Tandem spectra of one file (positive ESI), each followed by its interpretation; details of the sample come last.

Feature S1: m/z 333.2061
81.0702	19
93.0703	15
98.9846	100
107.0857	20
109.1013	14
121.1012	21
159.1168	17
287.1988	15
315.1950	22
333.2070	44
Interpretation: The ion is C20H29O4+. Retention 524 s.
Assigned peaks: 81.0702 C6H9+; 93.0703 C7H9+; 107.0857 C8H11+; 109.1013 C8H13+; 121.1012 C9H13+; 159.1168 C12H15+; 333.2070 C20H29O4+ (precursor)

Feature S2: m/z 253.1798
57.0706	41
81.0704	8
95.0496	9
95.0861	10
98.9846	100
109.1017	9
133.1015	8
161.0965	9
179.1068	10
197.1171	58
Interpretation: Ion C15H25O3+, likely [M+H]+ of C15H24O3; structure open. Retention 530 s.

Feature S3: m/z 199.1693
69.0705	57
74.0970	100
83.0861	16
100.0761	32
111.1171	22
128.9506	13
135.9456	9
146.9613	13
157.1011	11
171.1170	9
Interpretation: The ion is C12H23O2+. Much of the strong signal is not assigned to this ion. Retention 532 s.

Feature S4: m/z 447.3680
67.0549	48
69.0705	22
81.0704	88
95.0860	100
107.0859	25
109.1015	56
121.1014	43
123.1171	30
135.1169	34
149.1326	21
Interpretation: Tentative composition C25H51O6+. Retention 533 s.
Assigned peaks: 67.0549 C5H7+; 69.0705 C5H9+; 81.0704 C6H9+; 95.0860 C7H11+; 107.0859 C8H11+; 109.1015 C8H13+; 121.1014 C9H13+; 123.1171 C9H15+; 135.1169 C10H15+; 149.1326 C11H17+

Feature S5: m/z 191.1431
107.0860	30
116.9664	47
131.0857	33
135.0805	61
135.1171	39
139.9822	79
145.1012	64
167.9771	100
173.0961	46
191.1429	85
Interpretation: The ion is C13H19O+. Retention 534 s.
Assigned peaks: 107.0860 C8H11+ (C5H8O lost); 131.0857 C10H11+ (C3H8O lost); 135.0805 C9H11O+ (C4H8 lost); 135.1171 C10H15+ (C3H4O lost); 145.1012 C11H13+ (C2H6O lost); 191.1429 C13H19O+ (precursor)

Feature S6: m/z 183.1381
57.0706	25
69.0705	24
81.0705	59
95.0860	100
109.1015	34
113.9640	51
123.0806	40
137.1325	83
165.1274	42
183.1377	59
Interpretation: Ion C11H19O2+, likely [M+H]+ of C11H18O2; structure open. Retention 535 s.
Assigned peaks: 57.0706 C4H9+; 69.0705 C5H9+; 81.0705 C6H9+; 95.0860 C7H11+ (C4H8O2 lost); 109.1015 C8H13+ (C3H6O2 lost); 123.0806 C8H11O+ (C3H8O lost); 137.1325 C10H17+ (CH2O2 lost); 165.1274 C11H17O+ (H2O lost); 183.1377 C11H19O2+ (precursor)

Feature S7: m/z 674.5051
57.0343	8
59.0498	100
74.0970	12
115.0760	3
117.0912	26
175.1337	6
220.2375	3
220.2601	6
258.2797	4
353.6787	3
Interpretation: [M+NH4]+ of C33H68O12, probably PPG (11), CC(O)COC(C)COC(C)COC(C)COC(C)COC(C)COC(C)COC(C)COC(C)COC(C)COC(C)CO. Class: Organooxygen compounds. Retention 535 s.
Chance of each structure for C33H68O12 [M+NH4]+: PPG (11), CC(O)COC(C)COC(C)COC(C)COC(C)COC(C)COC(C)COC(C)COC(C)COC(C)COC(C)CO, p=86%; something else, p=14%
Assigned peaks: 57.0343 C3H5O+; 59.0498 C3H7O+; 117.0912 C6H13O2+; 175.1337 C9H19O3+; 258.2797 C16H36NO+

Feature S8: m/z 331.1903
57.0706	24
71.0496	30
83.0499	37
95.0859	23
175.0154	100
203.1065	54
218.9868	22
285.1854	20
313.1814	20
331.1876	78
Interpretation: Precursor loses H2O to 313.1814, CH2O2 to 285.1854. Low-mass fragments fit 95.0859 C7H11+, 83.0499 C5H7O+, 71.0496 C4H7O+. No confident formula. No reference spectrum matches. Retention 545 s.

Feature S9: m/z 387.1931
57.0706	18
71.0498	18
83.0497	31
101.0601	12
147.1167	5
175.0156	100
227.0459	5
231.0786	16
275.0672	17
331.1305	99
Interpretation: Tentative composition C21H27N2O5+. Retention 545 s.
Assigned peaks: 57.0706 C4H9+; 71.0498 C4H7O+; 83.0497 C5H7O+; 101.0601 C5H9O2+; 147.1167 C11H15+; 227.0459 C12H7N2O3+; 275.0672 C13H11N2O5+; 331.1305 C17H19N2O5+ (C4H8 lost)

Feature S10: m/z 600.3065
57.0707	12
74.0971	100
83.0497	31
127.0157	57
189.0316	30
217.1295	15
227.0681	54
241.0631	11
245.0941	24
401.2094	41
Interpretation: Low-mass fragments fit 83.0497 C5H7O+, 74.0971 C4H12N+. Ranked ion formulas (unconfirmed): C31H48NNaO7P+ (score 0.11, explains 84%). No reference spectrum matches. Retention 546 s.

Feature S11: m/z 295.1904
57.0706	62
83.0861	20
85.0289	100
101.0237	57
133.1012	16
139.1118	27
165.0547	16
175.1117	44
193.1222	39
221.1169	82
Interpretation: Ion C17H27O4+, likely [M+H]+ of C17H26O4; structure open. Retention 549 s.
Assigned peaks: 57.0706 C4H9+; 83.0861 C6H11+; 85.0289 C4H5O2+; 101.0237 C4H5O3+; 133.1012 C10H13+; 139.1118 C9H15O+; 165.0547 C9H9O3+; 175.1117 C12H15O+; 193.1222 C12H17O2+; 221.1169 C13H17O3+ (C4H10O lost)

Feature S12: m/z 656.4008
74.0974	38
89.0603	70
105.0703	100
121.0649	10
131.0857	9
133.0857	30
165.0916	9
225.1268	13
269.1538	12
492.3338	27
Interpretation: Tentative composition C34H58NO11+. Retention 550 s.
Assigned peaks: 89.0603 C4H9O2+; 105.0703 C8H9+; 121.0649 C8H9O+; 131.0857 C10H11+; 133.0857 C6H13O3+; 165.0916 C10H13O2+; 269.1538 C18H21O2+; 492.3338 C28H46NO6+

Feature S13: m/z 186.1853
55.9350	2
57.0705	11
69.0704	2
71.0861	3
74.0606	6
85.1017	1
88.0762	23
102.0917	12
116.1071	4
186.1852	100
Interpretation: Likely undecanamide, CCCCCCCCCCC(N)=O or a close isomer (C11H23NO, [M+H]+). Class: Fatty Acyls. Retention 551 s.
Chance of each structure for C11H23NO [M+H]+: undecanamide, CCCCCCCCCCC(N)=O, p=73%; something else, p=27%
Assigned peaks: 57.0705 C4H9+; 69.0704 C5H9+; 71.0861 C5H11+; 74.0606 C3H8NO+; 85.1017 C6H13+; 88.0762 C4H10NO+ (C7H14 lost); 102.0917 C5H12NO+ (C6H12 lost); 116.1071 C6H14NO+ (C5H10 lost); 186.1852 C11H24NO+ (precursor)

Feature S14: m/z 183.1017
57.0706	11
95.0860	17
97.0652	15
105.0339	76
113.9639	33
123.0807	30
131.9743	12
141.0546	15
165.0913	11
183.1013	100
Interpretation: Ion C10H15O3+, likely [M+H]+ of C10H14O3; structure open. Retention 552 s.
Assigned peaks: 57.0706 C4H9+; 95.0860 C7H11+ (C3H4O3 lost); 97.0652 C6H9O+ (C4H6O2 lost); 105.0339 C7H5O+ (C3H10O2 lost); 123.0807 C8H11O+ (C2H4O2 lost); 141.0546 C7H9O3+ (C3H6 lost); 165.0913 C10H13O2+ (H2O lost); 183.1013 C10H15O3+ (precursor)

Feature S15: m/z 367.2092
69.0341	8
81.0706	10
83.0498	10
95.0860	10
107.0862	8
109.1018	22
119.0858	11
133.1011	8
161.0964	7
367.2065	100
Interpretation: Low-mass fragments fit 133.1011 C10H13+, 119.0858 C9H11+, 109.1018 C8H13+, 107.0862 C8H11+, 95.0860 C7H11+, 83.0498 C5H7O+, 69.0341 C4H5O+. No confident formula. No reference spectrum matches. Retention 554 s.

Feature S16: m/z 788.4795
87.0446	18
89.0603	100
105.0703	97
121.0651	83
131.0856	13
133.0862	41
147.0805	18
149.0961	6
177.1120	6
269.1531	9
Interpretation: Ion C40H70NO14+, likely [M+NH4]+ of C40H66O14; structure open. Retention 554 s.
Assigned peaks: 87.0446 C4H7O2+; 89.0603 C4H9O2+; 105.0703 C8H9+; 121.0651 C8H9O+; 131.0856 C10H11+; 133.0862 C6H13O3+; 147.0805 C10H11O+; 149.0961 C10H13O+; 177.1120 C8H17O4+

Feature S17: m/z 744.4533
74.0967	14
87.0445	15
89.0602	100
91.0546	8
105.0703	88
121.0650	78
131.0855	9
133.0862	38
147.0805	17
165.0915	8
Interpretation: Ion C38H66NO13+, likely [M+NH4]+ of C38H62O13; structure open. Retention 555 s.
Assigned peaks: 87.0445 C4H7O2+; 89.0602 C4H9O2+; 91.0546 C7H7+; 105.0703 C8H9+; 121.0650 C8H9O+; 131.0855 C10H11+; 133.0862 C6H13O3+; 147.0805 C10H11O+; 165.0915 C10H13O2+

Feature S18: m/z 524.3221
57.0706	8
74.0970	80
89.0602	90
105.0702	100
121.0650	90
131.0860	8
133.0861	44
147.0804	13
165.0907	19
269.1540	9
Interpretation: Tentative composition C28H46NO8+. Retention 555 s.
Assigned peaks: 57.0706 C4H9+; 105.0702 C8H9+; 121.0650 C8H9O+; 131.0860 C10H11+; 147.0804 C10H11O+; 165.0907 C10H13O2+; 269.1540 C18H21O2+

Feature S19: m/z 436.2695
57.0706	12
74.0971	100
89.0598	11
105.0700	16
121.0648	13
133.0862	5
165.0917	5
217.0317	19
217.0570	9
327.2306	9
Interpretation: The ion is C24H38NO6+. This scan alone may not settle the call. Retention 556 s.
Assigned peaks: 57.0706 C4H9+; 105.0700 C8H9+; 121.0648 C8H9O+; 165.0917 C10H13O2+

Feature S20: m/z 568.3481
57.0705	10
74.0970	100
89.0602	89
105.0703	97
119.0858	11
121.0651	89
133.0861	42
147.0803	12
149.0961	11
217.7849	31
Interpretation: The ion is C30H50NO9+. This scan alone may not settle the call. Retention 556 s.
Assigned peaks: 57.0705 C4H9+; 89.0602 C4H9O2+; 105.0703 C8H9+; 119.0858 C9H11+; 121.0651 C8H9O+; 133.0861 C6H13O3+; 147.0803 C10H11O+; 149.0961 C10H13O+

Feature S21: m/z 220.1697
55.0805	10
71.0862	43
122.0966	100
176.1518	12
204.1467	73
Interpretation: Low-mass fragments fit 122.0966 C8H12N+, 71.0862 C5H11+. No confident formula. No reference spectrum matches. Retention 557 s.

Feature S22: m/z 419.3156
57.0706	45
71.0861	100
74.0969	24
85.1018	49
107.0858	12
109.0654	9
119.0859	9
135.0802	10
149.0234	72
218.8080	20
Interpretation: [M+H]+ of C26H42O4; a weak lead is Diisononyl phthalate, CC(C)CCCCCCOC(=O)c1ccccc1C(=O)OCCCCCCC(C)C or something close to it. Retention 558 s.
Chance of each structure for C26H42O4 [M+H]+: Diisononyl phthalate, CC(C)CCCCCCOC(=O)c1ccccc1C(=O)OCCCCCCC(C)C, p=58%; Bis(3,5,5-trimethylhexyl) phthalate, CC(CCOC(=O)c1ccccc1C(=O)OCCC(C)CC(C)(C)C)CC(C)(C)C, p=4%; something else, p=38%
Assigned peaks: 57.0706 C4H9+; 71.0861 C5H11+; 85.1018 C6H13+; 107.0858 C8H11+; 109.0654 C7H9O+; 119.0859 C9H11+; 135.0802 C9H11O+; 149.0234 C8H5O3+

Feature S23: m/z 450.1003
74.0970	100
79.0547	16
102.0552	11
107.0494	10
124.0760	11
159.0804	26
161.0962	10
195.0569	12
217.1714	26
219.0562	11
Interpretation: Low-mass fragments fit 161.0962 C11H13O+, 159.0804 C11H11O+, 124.0760 C7H10NO+, 107.0494 C7H7O+, 102.0552 C4H8NO2+, 79.0547 C6H7+, 74.0970 C4H12N+. No confident formula. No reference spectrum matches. Retention 559 s.

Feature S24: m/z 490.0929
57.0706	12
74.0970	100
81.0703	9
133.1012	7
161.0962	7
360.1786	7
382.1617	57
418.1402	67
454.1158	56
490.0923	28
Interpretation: Low-mass fragments fit 161.0962 C11H13O+, 133.1012 C10H13+, 81.0703 C6H9+, 74.0970 C4H12N+. No confident formula. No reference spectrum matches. Retention 559 s.

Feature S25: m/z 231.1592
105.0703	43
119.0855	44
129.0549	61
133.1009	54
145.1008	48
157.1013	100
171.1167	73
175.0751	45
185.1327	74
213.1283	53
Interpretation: The ion is C12H23O4+. This ion alone may not settle the call. Retention 560 s.

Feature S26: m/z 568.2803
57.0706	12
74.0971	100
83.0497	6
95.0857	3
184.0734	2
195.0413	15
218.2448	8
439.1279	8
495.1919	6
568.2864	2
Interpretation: Low-mass fragments fit 83.0497 C5H7O+, 74.0971 C4H12N+. No confident formula. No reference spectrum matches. Retention 561 s.

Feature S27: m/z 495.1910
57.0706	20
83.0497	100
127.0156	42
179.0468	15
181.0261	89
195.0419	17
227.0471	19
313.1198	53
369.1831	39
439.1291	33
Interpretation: Reads as metal adduct ion. This scan alone may not settle the call. Retention 562 s.

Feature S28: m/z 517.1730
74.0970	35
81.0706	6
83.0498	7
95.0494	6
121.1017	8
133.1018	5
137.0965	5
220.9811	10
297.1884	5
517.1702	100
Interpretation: Low-mass fragments fit 137.0965 C9H13O+, 133.1018 C10H13+, 121.1017 C9H13+, 95.0494 C6H7O+, 83.0498 C5H7O+, 74.0970 C4H12N+. No confident formula. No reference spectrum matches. Retention 562 s.

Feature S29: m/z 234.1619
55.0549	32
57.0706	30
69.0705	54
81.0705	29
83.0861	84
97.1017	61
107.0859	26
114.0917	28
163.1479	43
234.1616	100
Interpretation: Tentative composition C12H25ClNO+. Retention 564 s.
Chance of each structure for C12H24ClNO [M+H]+: 12-chlorododecanamide, NC(=O)CCCCCCCCCCCCl, p=37%; something else, p=63%
Assigned peaks: 55.0549 C4H7+; 57.0706 C4H9+; 69.0705 C5H9+; 81.0705 C6H9+; 83.0861 C6H11+; 97.1017 C7H13+; 107.0859 C8H11+; 114.0917 C6H12NO+; 234.1616 C12H25ClNO+ (precursor)

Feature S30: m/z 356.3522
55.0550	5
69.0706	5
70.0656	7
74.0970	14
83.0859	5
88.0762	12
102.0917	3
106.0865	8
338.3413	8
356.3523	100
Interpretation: [M+H]+ of C22H45NO2; a weak lead is n-oleyldiethanolamine, CCCCCCCCC=CCCCCCCCCN(CCO)CCO or something close to it. Retention 564 s.
Chance of each structure for C22H45NO2 [M+H]+: n-oleyldiethanolamine, CCCCCCCCC=CCCCCCCCCN(CCO)CCO, p=70%; something else, p=30%
Assigned peaks: 55.0550 C4H7+; 69.0706 C5H9+; 70.0656 C4H8N+; 74.0970 C4H12N+; 83.0859 C6H11+; 88.0762 C4H10NO+; 102.0917 C5H12NO+; 106.0865 C4H12NO2+; 356.3523 C22H46NO2+ (precursor)

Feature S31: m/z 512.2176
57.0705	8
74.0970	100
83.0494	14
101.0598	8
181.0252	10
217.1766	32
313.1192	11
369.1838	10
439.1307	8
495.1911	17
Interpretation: Low-mass fragments fit 101.0598 C5H9O2+, 83.0494 C5H7O+, 74.0970 C4H12N+, 57.0705 C4H9+. No confident formula. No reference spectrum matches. Retention 566 s.

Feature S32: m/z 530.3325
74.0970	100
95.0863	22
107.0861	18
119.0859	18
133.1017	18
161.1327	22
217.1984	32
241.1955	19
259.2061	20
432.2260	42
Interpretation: Tentative composition C27H48NO9+. Retention 566 s.
Assigned peaks: 74.0970 C4H12N+; 95.0863 C7H11+; 107.0861 C8H11+; 119.0859 C9H11+; 133.1017 C10H13+; 161.1327 C12H17+; 241.1955 C18H25+; 259.2061 C18H27O+

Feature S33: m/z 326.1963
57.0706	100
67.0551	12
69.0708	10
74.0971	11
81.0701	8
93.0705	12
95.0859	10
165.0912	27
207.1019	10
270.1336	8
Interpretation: Ion C17H28NO5+, likely [M+NH4]+ of C17H24O5; structure open. Retention 569 s.
Assigned peaks: 57.0706 C4H9+; 67.0551 C5H7+; 69.0708 C5H9+; 81.0701 C6H9+; 93.0705 C7H9+; 95.0859 C7H11+; 165.0912 C10H13O2+; 207.1019 C12H15O3+; 270.1336 C13H20NO5+ (C4H8 lost)

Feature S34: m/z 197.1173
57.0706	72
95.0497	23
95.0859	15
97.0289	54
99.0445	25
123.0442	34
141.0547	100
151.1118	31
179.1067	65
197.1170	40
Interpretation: Ion C11H17O3+, likely [M+H]+ of C11H16O3; structure open. Retention 571 s.
Assigned peaks: 57.0706 C4H9+; 95.0497 C6H7O+; 95.0859 C7H11+; 97.0289 C5H5O2+; 99.0445 C5H7O2+ (C6H10O lost); 123.0442 C7H7O2+ (C4H10O lost); 141.0547 C7H9O3+ (C4H8 lost); 151.1118 C10H15O+ (CH2O2 lost); 179.1067 C11H15O2+ (H2O lost); 197.1170 C11H17O3+ (precursor)

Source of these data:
Source given for the study: environmental samples
Mass spectrometer: Q Exactive HF
Preparation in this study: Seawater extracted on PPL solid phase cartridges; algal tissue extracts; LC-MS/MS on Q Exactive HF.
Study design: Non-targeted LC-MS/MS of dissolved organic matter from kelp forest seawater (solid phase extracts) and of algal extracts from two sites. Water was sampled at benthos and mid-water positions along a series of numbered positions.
Sample: water position: Mid_water; material: seawater dissolved organic matter; setting: kelp forest site 2; extract: PPL solid phase extraction
Study: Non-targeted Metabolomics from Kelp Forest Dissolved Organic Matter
